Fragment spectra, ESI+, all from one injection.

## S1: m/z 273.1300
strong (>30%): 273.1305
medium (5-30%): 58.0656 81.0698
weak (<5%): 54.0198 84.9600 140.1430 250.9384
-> Reads as inorganic or metal-containing ion. This scan alone may not settle the call. Eluted at 2.3 min.

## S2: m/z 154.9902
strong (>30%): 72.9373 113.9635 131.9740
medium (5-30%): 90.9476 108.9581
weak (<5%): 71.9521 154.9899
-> Reads as inorganic or metal-containing ion. Eluted at 2.3 min.

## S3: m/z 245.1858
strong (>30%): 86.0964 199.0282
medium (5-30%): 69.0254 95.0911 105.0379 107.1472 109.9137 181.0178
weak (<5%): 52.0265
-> Tentatively Leucylleucine, CC(C)CC(N)C(=O)NC(CC(C)C)C(=O)O or a related isomer (C12H24N2O3, [M+H]+). Likely class: Carboxylic acids and derivatives. Eluted at 2.3 min.
Peak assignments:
86.0964 C5H12N+
Ranked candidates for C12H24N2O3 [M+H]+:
Leucylleucine, CC(C)CC(N)C(=O)NC(CC(C)C)C(=O)O, p=0.22
H-Leu-Ile-OH, CCC(C)C(NC(=O)C(N)CC(C)C)C(=O)O, p=0.07
Isoleucylisoleucine, CCC(C)C(N)C(=O)NC(C(=O)O)C(C)CC, p=0.05
H-Ile-Leu-OH, CCC(C)C(N)C(=O)NC(CC(C)C)C(=O)O, p=0.04
none of these, p=0.62

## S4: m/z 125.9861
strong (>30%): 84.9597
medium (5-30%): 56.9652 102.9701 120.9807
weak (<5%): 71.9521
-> Reads as calcium adduct ion (CaC3H4NO2+). Eluted at 2.4 min.

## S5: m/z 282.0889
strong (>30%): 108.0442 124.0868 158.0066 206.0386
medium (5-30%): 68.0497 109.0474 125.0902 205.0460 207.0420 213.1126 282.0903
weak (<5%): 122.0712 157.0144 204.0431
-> Small ions: 124.0868 C6H10N3+, 108.0442 C6H6NO+, 68.0497 C4H6N+. No confident formula. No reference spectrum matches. Eluted at 2.4 min.

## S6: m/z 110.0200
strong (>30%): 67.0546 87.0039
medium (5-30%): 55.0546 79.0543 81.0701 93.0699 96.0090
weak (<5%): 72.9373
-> Reads as magnesium adduct ion (MgC2H4N3O+). This scan alone may not settle the call. Eluted at 2.4 min.

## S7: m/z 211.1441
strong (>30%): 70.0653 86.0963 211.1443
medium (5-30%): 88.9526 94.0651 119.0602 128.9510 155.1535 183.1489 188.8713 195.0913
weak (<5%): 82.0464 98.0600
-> Tentatively Cyclo(proline-leucine), CC(C)CC1NC(=O)C2CCCN2C1=O or a related isomer (C11H18N2O2, [M+H]+). Likely class: Carboxylic acids and derivatives. Eluted at 2.5 min.
Peak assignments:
70.0653 C4H8N+
86.0963 C5H12N+
94.0651 C6H8N+
98.0600 C5H8NO+
155.1535 C9H19N2+ (loss of C2O2)
183.1489 C10H19N2O+ (loss of CO)
211.1443 C11H19N2O2+ (precursor)
Ranked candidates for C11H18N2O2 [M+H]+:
Cyclo(proline-leucine), CC(C)CC1NC(=O)C2CCCN2C1=O, p=0.60
none of these, p=0.40

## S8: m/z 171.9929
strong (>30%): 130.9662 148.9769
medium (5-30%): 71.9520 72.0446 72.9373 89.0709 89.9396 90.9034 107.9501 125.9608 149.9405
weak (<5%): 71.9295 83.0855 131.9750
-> Reads as inorganic or metal-containing ion. Eluted at 2.5 min.

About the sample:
Sample origin: Homo sapiens
Instrument: Q Exactive
Study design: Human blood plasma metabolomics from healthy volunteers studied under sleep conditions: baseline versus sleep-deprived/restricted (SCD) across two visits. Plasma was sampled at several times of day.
Sample: method: C18 positive mode Q Exactive; clinical group: sleep deprivation; sampling clock time: 5:20; extract: methanol-water (4:1); time: Visit1; material: blood plasma
Data set: ONR Primary - Human-Plasma
Tags: GNPS, metabolomics, sleep, humans
